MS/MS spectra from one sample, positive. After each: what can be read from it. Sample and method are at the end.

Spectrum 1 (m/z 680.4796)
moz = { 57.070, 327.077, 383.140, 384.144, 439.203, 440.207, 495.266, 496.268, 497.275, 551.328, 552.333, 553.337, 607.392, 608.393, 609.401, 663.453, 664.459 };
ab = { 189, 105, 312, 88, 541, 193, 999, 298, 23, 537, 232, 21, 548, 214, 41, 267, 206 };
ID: Likely Tris(2,4-di-tert-butylphenyl)phosphate, CC(C)(C)c1ccc(OP(=O)(Oc2ccc(C(C)(C)C)cc2C(C)(C)C)Oc2ccc(C(C)(C)C)cc2C(C)(C)C)c(C(C)(C)C)c1 (C42H63O4P, [M+NH4]+). Likely class: Organic phosphoric acids and derivatives. Estimated probability 0.86. RT 7.3 min.
Peak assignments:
664.459 C42H65O4P+•
663.453 C42H64O4P+ loss of NH3
607.392 C38H56O4P+ loss of C4H11N
551.328 C34H48O4P+ loss of C8H19N
495.266 C30H40O4P+ loss of C12H27N
439.203 C26H32O4P+
383.140 C22H24O4P+
327.077 C18H16O4P+
57.070 C4H9+
Possible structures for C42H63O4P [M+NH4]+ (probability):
Tris(2,4-di-tert-butylphenyl)phosphate, CC(C)(C)c1ccc(OP(=O)(Oc2ccc(C(C)(C)C)cc2C(C)(C)C)Oc2ccc(C(C)(C)C)cc2C(C)(C)C)c(C(C)(C)C)c1 (86%)
not listed (14%)

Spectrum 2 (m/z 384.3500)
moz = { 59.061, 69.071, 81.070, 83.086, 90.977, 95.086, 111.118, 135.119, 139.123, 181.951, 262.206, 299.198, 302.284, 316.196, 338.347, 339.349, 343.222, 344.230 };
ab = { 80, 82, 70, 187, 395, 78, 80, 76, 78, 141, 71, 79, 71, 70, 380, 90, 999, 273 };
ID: Not annotated. RT 7.2 min.

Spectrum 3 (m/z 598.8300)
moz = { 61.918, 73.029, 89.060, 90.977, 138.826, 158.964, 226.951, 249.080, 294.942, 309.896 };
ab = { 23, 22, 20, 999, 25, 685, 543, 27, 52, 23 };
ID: Reads as inorganic or metal-containing ion. Estimated probability 0.80. RT 7.2 min.

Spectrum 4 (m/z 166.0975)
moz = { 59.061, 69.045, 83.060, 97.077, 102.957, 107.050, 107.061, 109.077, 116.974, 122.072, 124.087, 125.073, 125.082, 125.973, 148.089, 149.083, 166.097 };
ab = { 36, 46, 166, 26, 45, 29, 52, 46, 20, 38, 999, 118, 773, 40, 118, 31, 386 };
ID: Likely formula C8H11N3O ([M+H]+, ion C8H12N3O+). Estimated probability 0.89. RT 7.2 min.
Peak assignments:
166.097 C8H12N3O+ (precursor)
124.087 C6H10N3+ loss of C2H2O
109.077 C6H9N2+ loss of C2H3NO
107.061 C6H7N2+ loss of C2H5NO
83.060 C4H7N2+ loss of C4H5NO
69.045 C3H5N2+ loss of C5H7NO
Possible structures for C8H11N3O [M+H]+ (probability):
N-(2,5-dimethylpyrimidin-4-yl)acetamide, CC(=O)Nc1nc(C)ncc1C (in silico) (9%)
CC(=O)Nc1cnc(C)nc1C (in silico) (4%)
CC(=O)Nc1nc(C)cnc1C (in silico) (4%)
not listed (83%)

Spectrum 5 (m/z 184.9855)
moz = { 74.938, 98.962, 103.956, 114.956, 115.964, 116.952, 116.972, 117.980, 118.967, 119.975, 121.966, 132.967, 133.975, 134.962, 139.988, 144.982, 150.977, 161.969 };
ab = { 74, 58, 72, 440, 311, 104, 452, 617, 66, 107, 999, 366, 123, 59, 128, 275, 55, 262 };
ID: Reads as inorganic or metal-containing ion. Estimated probability 0.80. RT 7.3 min.

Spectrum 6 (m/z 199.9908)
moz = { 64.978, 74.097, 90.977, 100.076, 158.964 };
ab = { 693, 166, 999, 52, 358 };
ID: Reads as inorganic or metal-containing ion. Estimated probability 0.80. RT 7.1 min.

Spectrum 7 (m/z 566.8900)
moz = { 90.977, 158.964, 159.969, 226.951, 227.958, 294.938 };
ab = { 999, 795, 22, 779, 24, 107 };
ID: Reads as inorganic or metal-containing ion. Estimated probability 0.80. RT 7.2 min.

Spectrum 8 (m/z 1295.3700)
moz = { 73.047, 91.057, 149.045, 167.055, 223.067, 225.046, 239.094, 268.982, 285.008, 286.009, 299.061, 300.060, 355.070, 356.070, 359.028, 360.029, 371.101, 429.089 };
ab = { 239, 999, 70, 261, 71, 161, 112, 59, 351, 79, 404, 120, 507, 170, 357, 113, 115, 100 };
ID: Reads as siloxane background ion. Estimated probability 0.95. RT 7.2 min.

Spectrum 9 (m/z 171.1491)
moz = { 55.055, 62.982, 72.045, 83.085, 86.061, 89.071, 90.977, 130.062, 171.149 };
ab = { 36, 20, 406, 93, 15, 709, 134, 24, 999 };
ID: Likely 3-Cyclohexyl-1,1-dimethylurea, CN(C)C(=O)NC1CCCCC1 (C9H18N2O, [M+H]+). Estimated probability 0.71. RT 7.2 min.
Peak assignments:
171.149 C9H19N2O+ (precursor)
89.071 C3H9N2O+ loss of C6H10
83.085 C6H11+ loss of C3H8N2O
72.045 C3H6NO+ loss of C6H13N
55.055 C4H7+ loss of C5H12N2O
Possible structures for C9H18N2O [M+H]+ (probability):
3-Cyclohexyl-1,1-dimethylurea, CN(C)C(=O)NC1CCCCC1 (71%)
not listed (29%)

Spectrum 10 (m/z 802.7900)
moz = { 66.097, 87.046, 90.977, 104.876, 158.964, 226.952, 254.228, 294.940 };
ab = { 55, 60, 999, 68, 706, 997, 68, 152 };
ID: Likely salt cluster ion: C9H13O20Cl2Na11K+. Estimated probability 0.70. RT 7.2 min.

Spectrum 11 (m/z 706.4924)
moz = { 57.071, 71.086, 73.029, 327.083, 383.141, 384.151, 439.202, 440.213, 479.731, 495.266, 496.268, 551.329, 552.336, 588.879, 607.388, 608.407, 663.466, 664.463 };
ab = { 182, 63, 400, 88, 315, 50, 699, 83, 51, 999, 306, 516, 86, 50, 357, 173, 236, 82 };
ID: Unknown. RT 7.3 min.

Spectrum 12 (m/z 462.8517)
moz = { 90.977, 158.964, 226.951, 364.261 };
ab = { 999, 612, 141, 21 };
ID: Likely salt cluster ion: C4H8O10Cl2Na6K+. Estimated probability 0.87. RT 7.3 min.

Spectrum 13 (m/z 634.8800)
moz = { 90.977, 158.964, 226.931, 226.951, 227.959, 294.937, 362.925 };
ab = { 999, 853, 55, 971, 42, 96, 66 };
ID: Reads as inorganic or metal-containing ion. Estimated probability 0.80. RT 7.2 min.

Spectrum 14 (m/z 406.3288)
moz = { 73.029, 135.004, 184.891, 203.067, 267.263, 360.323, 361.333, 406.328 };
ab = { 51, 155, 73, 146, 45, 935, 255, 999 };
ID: Mass differences fit CH2O2 to 360.323. RT 7.2 min.

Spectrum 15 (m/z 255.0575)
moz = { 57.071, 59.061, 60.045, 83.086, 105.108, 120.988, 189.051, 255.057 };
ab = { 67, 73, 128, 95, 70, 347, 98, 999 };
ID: Ranked ion formulas (unconfirmed): C8H12N2NaO6+ (89% of fragment height). RT 7.3 min.

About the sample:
Mass spectrometer: Q Exactive
Preparation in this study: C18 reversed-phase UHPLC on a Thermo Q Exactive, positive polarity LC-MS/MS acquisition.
Run type: standard
Method: C18 RP-UHPLC, positive mode, Q Exactive
Project: ONR HumanStudy
Tags: Sleep
Accession: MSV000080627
